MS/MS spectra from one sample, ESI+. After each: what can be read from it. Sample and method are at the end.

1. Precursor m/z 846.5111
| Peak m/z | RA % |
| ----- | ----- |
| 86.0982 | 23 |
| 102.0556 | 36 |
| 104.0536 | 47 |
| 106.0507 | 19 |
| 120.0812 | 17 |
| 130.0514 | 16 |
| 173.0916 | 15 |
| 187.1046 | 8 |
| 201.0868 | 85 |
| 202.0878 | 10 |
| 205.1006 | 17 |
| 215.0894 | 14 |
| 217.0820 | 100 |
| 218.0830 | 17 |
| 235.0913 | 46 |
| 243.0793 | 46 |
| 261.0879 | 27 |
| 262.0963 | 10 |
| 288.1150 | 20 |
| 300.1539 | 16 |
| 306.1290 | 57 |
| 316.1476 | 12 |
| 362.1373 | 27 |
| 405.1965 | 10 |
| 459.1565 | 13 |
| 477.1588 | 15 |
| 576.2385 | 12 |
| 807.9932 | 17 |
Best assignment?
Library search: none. Formula: undetermined. Low-mass fragments fit 120.0812 C8H10N+, 102.0556 C4H8NO2+. Commonly read as 120.0812 (phenylalanine immonium), though other structures fit. Observed at 278 s.

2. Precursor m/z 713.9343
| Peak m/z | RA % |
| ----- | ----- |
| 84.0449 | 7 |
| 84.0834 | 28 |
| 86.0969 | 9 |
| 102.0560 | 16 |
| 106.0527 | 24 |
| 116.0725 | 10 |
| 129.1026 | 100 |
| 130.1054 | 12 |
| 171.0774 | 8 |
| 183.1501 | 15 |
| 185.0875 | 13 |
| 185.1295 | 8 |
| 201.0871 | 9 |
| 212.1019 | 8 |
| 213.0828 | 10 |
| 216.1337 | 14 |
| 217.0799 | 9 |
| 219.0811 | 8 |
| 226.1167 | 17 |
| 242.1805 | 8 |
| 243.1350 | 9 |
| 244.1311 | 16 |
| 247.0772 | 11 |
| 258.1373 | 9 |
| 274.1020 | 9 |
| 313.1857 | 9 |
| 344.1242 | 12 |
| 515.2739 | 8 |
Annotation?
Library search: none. Formula: undetermined. Low-mass fragments fit 102.0560 C4H8NO2+, 86.0969 C5H12N+, 84.0449 C4H6NO+. Observed at 205 s.

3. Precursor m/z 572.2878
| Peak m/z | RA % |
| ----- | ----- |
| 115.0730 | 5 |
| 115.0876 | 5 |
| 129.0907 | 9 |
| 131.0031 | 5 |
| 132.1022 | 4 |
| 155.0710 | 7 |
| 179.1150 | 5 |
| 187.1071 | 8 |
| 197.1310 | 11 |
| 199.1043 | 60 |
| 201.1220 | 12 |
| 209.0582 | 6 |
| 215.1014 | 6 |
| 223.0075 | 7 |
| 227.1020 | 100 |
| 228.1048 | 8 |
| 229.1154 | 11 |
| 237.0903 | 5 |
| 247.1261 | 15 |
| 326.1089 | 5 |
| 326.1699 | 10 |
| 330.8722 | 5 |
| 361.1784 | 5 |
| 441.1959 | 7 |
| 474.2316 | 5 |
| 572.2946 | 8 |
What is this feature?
Ion C25H42N5O10+, likely [M+H]+ of C25H41N5O10; structure open. Estimated probability 0.85. Observed at 201 s.
Peak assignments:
  572.2946: C25H42N5O10+ precursor
  441.1959: C19H29N4O8+
  326.1699: C15H24N3O5+
  237.0903: C16H13O2+
  229.1154: C5H17N4O6+
  227.1020: C10H15N2O4+
  223.0075: C6H7O9+
  199.1043: C4H15N4O5+
  197.1310: C15H17+
  187.1071: C8H15N2O3+
  155.0710: C8H11O3+
  132.1022: C6H14NO2+
  129.0907: C7H13O2+
  115.0876: C5H11N2O+

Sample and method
Organism or sample type: Mus musculus
MS platform: maXis 4G
Treatment: vehicle
Material: esophagus
Extract: methanol-water (7:3)
Title: Bile acids gavage experiment
Keywords: bile acids, mice
